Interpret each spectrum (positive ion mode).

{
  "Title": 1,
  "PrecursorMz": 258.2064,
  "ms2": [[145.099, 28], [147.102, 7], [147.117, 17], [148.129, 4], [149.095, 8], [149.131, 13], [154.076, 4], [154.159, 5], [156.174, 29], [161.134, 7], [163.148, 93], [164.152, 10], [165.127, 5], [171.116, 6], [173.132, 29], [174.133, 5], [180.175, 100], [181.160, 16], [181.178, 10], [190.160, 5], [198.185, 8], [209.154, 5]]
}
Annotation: Ion C14H28NO3+, likely [M+H]+ of C14H27NO3; structure open. Estimated probability 0.77. It comes off at 7.8 min.
Peak assignments: 209.154: C13H21O2+ (loss of CH7NO); 198.185: C12H24NO+ (loss of C2H4O2); 180.175: C12H22N+ (loss of C2H6O3); 173.132: C13H17+ (loss of CH11NO3); 165.127: C11H17O+ (loss of C3H11NO2); 163.148: C12H19+ (loss of C2H9NO3); 156.174: C10H22N+ (loss of C4H6O3); 154.159: C10H20N+ (loss of C4H8O3); 149.131: C11H17+ (loss of C3H11NO3); 147.117: C11H15+ (loss of C3H13NO3)

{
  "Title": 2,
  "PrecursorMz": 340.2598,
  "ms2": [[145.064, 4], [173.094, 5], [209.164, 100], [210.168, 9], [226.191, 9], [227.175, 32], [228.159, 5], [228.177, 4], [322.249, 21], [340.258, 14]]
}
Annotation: [M+H]+ of C18H33N3O3; best candidate, uncertain: O=C1CCCCCNC(=O)CCCCCNC(=O)CCCCCN1. Estimated probability 0.61. It comes off at 2.8 min.
Chance of each structure for C18H33N3O3 [M+H]+: O=C1CCCCCNC(=O)CCCCCNC(=O)CCCCCN1: 61%; none of these: 39%
Peak assignments: 340.258: C18H34N3O3+ (precursor); 322.249: C18H32N3O2+ (loss of H2O); 228.159: C12H22NO3+ (loss of C6H12N2); 227.175: C12H23N2O2+ (loss of C6H11NO); 226.191: C12H24N3O+ (loss of C6H10O2); 209.164: C12H21N2O+ (loss of C6H13NO2); 145.064: C10H9O+ (loss of C8H25N3O2)

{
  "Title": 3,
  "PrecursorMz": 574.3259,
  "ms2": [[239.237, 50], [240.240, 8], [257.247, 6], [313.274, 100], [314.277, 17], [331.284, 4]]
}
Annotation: A weak lead: SQMG 16:0, C25H48O11S, [M+NH4]+. Estimated probability 0.54. It comes off at 9.8 min.
Peak assignments: 331.284: C19H39O4+; 313.274: C19H37O3+; 257.247: C16H33O2+; 239.237: C16H31O+

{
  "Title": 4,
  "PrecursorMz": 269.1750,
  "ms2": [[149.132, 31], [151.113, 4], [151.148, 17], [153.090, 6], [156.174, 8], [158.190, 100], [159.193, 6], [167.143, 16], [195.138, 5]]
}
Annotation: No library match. No confident formula. Low-mass fragments fit 167.143 C11H19O+, 151.148 C11H19+, 149.132 C11H17+. It comes off at 8.7 min.

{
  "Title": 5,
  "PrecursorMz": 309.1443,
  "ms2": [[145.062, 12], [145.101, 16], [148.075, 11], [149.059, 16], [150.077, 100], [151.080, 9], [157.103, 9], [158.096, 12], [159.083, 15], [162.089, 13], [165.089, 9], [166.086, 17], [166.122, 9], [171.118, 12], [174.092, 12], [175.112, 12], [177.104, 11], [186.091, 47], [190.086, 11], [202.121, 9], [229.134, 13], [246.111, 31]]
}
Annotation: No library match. No confident formula. Low-mass fragments fit 158.096 C11H12N+, 145.101 C11H13+. It comes off at 2.7 min.

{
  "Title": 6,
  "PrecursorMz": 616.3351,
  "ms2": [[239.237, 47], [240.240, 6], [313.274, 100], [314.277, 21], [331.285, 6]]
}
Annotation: Ion formula probably C27H54NO12S+. Estimated probability 0.66. It comes off at 9.8 min.
Peak assignments: 313.274: C19H37O3+; 239.237: C16H31O+

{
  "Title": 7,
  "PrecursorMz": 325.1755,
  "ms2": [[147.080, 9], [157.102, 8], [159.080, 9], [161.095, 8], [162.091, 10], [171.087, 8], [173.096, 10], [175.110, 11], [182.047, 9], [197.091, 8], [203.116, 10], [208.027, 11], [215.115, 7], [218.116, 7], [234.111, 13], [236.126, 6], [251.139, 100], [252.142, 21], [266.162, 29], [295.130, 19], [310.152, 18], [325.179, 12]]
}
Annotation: Likely calcium adduct ion: CaC10H29N4O5+. Estimated probability 0.64. It comes off at 2.7 min.

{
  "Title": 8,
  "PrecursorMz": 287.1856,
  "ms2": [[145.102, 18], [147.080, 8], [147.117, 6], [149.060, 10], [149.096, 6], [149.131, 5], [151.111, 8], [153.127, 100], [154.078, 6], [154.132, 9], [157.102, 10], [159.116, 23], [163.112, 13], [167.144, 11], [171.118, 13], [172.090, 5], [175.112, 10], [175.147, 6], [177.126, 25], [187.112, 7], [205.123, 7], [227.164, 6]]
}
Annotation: Ion formula probably C15H27O5+. Another ion of the same compound would help confirm this. Estimated probability 0.87. It comes off at 8.2 min.
Peak assignments: 227.164: C13H23O3+ (loss of C2H4O2); 177.126: C12H17O+ (loss of C3H10O4); 175.147: C13H19+ (loss of C2H8O5); 175.112: C12H15O+ (loss of C3H12O4); 159.116: C12H15+ (loss of C3H12O5); 153.127: C10H17O+ (loss of C5H10O4); 151.111: C10H15O+ (loss of C5H12O4); 149.096: C10H13O+ (loss of C5H14O4); 147.117: C11H15+ (loss of C4H12O5); 147.080: C10H11O+ (loss of C5H16O4)

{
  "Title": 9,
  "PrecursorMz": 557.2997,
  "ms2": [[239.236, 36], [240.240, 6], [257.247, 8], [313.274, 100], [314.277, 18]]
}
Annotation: A weak lead: SQMG 16:0, C25H48O11S, [M+H]+. Estimated probability 0.65. It comes off at 9.8 min.
Peak assignments: 313.274: C19H37O3+; 257.247: C16H33O2+; 239.236: C16H31O+

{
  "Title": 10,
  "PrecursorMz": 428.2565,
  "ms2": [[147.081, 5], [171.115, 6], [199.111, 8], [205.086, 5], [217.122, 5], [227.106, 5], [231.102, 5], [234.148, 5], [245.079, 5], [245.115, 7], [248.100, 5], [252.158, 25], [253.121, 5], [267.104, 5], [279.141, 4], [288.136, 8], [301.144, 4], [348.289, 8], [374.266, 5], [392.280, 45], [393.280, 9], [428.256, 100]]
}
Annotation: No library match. No confident formula. Mass differences fit HPO3 to 348.289. Low-mass fragments fit 171.115 C13H15+. It comes off at 5.6 min.

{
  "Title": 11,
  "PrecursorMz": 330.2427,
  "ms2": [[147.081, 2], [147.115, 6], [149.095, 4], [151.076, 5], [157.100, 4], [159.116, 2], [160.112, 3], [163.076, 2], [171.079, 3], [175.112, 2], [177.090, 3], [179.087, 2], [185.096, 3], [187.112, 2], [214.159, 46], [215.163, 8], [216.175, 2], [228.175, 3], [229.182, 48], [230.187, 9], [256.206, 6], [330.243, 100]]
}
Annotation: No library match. Candidate ion formulas, none certain: C21H32NO2+ (score 0.78, explains 65%). The first would be C21H31NO2 as [M+H]+. Assuming C21H32NO2+: main product ions: 256.206 C18H26N+, 228.175 C16H22N+, 214.159 C15H20N+, 187.112 C13H15O+, 185.096 C13H13O+, 177.090 C11H13O2+, 175.112 C12H15O+, 163.076 C10H11O2+, 160.112 C11H14N+, 159.116 C12H15+, 157.100 C12H13+, 151.076 C9H11O2+, 149.095 C10H13O+. It comes off at 5.6 min.

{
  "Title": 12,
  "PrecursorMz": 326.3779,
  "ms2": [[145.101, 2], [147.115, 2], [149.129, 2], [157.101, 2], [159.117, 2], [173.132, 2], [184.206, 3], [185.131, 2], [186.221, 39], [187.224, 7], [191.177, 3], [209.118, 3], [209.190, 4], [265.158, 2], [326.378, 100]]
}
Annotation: Tentatively Didecyl-dimethylammonium, CCCCCCCCCC[N+](C)(C)CCCCCCCCCC or a related isomer (C22H48N, [M]+). Estimated probability 0.58. It comes off at 9.7 min.
Chance of each structure for C22H48N [M]+: Didecyl-dimethylammonium, CCCCCCCCCC[N+](C)(C)CCCCCCCCCC: 58%; none of these: 42%
Peak assignments: 326.378: C22H48N+ (precursor); 186.221: C12H28N+ (loss of C10H20); 184.206: C12H26N+ (loss of C10H22)

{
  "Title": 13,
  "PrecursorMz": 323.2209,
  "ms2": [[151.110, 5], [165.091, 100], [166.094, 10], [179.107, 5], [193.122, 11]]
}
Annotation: Ion C19H31O4+, likely [M+H]+ of C19H30O4; structure open. Estimated probability 0.87. It comes off at 10.1 min.
Peak assignments: 193.122: C12H17O2+ (loss of C7H14O2); 179.107: C11H15O2+ (loss of C8H16O2); 165.091: C10H13O2+ (loss of C9H18O2)

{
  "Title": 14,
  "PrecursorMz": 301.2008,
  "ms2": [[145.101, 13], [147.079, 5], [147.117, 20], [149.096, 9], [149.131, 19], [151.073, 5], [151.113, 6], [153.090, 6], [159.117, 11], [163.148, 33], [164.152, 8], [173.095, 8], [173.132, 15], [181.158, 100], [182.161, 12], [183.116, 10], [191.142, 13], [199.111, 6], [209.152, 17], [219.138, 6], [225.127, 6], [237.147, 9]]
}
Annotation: Ion C16H29O5+, likely [M+H]+ of C16H28O5; structure open. Estimated probability 0.89. It comes off at 9.0 min.
Peak assignments: 237.147: C14H21O3+ (loss of C2H8O2); 219.138: C14H19O2+ (loss of C2H10O3); 209.152: C13H21O2+ (loss of C3H8O3); 199.111: C14H15O+ (loss of C2H14O4); 191.142: C13H19O+ (loss of C3H10O4); 183.116: C14H15+ (loss of C2H14O5); 181.158: C12H21O+ (loss of C4H8O4); 173.132: C13H17+ (loss of C3H12O5); 163.148: C12H19+ (loss of C4H10O5); 159.117: C12H15+ (loss of C4H14O5); 153.090: C9H13O2+ (loss of C7H16O3); 149.131: C11H17+ (loss of C5H12O5); 149.096: C10H13O+ (loss of C6H16O4); 147.117: C11H15+ (loss of C5H14O5); 147.079: C10H11O+ (loss of C6H18O4); 145.101: C11H13+ (loss of C5H16O5)

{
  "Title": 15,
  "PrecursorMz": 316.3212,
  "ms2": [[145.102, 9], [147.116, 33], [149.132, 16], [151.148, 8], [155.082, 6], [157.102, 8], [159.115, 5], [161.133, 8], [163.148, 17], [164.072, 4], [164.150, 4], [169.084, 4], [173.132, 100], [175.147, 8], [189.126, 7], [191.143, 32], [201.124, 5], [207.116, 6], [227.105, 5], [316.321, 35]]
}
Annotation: Ion formula C19H42NO2+; adduct and structure open. A better scan would help confirm this. It comes off at 8.5 min.

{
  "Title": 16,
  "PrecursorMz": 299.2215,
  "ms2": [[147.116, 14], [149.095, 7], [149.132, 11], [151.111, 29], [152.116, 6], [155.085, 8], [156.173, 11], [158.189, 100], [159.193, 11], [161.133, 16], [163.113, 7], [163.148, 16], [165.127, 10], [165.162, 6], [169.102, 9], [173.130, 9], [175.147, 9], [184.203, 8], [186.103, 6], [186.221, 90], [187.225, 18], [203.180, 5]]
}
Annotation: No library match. No confident formula. Low-mass fragments fit 163.148 C12H19+, 158.189 C10H24N+, 151.111 C10H15O+, 149.132 C11H17+. It comes off at 9.3 min.

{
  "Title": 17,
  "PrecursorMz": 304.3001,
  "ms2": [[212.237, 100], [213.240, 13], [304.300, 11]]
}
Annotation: Ion formula C21H38N+; adduct and structure open. A better scan would help confirm this. Estimated probability 0.97. It comes off at 8.9 min.
Peak assignments: 304.300: C21H38N+ (precursor); 212.237: C14H30N+ (loss of C7H8)

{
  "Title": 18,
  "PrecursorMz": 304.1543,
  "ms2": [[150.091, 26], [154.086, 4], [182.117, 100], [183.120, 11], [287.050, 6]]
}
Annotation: [M+H]+ of C17H21NO4, probably Cocaine, COC(=O)C1C(OC(=O)c2ccccc2)CC2CCC1N2C. Class: Benzene and substituted derivatives. Estimated probability 0.78. It comes off at 3.9 min.
Chance of each structure for C17H21NO4 [M+H]+: Cocaine, COC(=O)C1C(OC(=O)c2ccccc2)CC2CCC1N2C: 78%; COC(=O)C1(OC(=O)c2ccccc2)CC2CCC(C1)N2C: 4%; none of these: 18%
Peak assignments: 182.117: C10H16NO2+ (loss of C7H6O2); 154.086: C8H12NO2+ (loss of C9H10O2); 150.091: C9H12NO+ (loss of C8H10O3)

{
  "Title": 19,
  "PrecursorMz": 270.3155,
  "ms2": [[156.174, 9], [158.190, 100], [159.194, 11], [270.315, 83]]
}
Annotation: [M]+ of C18H40N, probably Dimethyldioctylammonium, CCCCCCCC[N+](C)(C)CCCCCCCC. Class: Organonitrogen compounds. Estimated probability 0.83. It comes off at 8.6 min.
Chance of each structure for C18H40N [M]+: Dimethyldioctylammonium, CCCCCCCC[N+](C)(C)CCCCCCCC: 83%; none of these: 17%
Peak assignments: 270.315: C18H40N+ (precursor); 158.190: C10H24N+ (loss of C8H16); 156.174: C10H22N+ (loss of C8H18)

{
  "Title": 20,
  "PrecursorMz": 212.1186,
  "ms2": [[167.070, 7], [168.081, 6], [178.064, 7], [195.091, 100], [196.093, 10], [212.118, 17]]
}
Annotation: Ion C13H14N3+, likely [M+H]+ of C13H13N3; structure open. Estimated probability 0.71. It comes off at 3.1 min.
Chance of each structure for C13H13N3 [M+H]+: Trp-P-1, Cc1c(N)nc(C)c2c1[nH]c1ccccc12: 12%; 1,1-diphenylguanidine, N=C(N)N(c1ccccc1)c1ccccc1: 5%; none of these: 83%
Peak assignments: 212.118: C13H14N3+ (precursor); 195.091: C13H11N2+ (loss of NH3); 168.081: C12H10N+ (loss of CH4N2)

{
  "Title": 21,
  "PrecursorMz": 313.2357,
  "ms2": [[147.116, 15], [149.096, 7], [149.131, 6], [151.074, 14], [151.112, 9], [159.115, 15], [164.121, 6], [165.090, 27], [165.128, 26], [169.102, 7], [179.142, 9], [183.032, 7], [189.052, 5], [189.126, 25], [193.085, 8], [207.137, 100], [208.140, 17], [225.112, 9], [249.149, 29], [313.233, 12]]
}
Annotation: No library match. Candidate ion formulas, none certain: C18H33O4+ (score 0.09, explains 31%). Low-mass fragments fit 165.128 C11H17O+, 151.112 C10H15O+. It comes off at 9.6 min.

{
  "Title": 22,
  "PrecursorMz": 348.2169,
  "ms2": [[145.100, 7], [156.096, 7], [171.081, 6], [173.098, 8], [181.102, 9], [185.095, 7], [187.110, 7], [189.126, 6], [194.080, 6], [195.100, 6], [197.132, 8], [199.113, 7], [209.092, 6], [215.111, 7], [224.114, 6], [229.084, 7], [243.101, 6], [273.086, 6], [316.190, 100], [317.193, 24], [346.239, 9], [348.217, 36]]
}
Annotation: Ion C20H30NO4+, likely [M+H]+ of C20H29NO4; structure open. Estimated probability 0.82. It comes off at 3.8 min.
Peak assignments: 348.217: C20H30NO4+ (precursor); 316.190: C19H26NO3+ (loss of CH4O); 197.132: C15H17+ (loss of C5H13NO4); 194.080: C10H12NO3+ (loss of C10H18O); 185.095: C13H13O+ (loss of C7H17NO3); 171.081: C12H11O+ (loss of C8H19NO3); 145.100: C11H13+

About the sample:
Source: Synechococcus sp.
Mass spectrometer: maXis
Material: seawater DOM plus 15 ug algae extract (medium algae proportion)
Extract: PPL solid phase extract in 50% methanol
Method: positive mode, MS2, maXis
Study: DOM LCMS Interlab Ring Trial - Lab 10
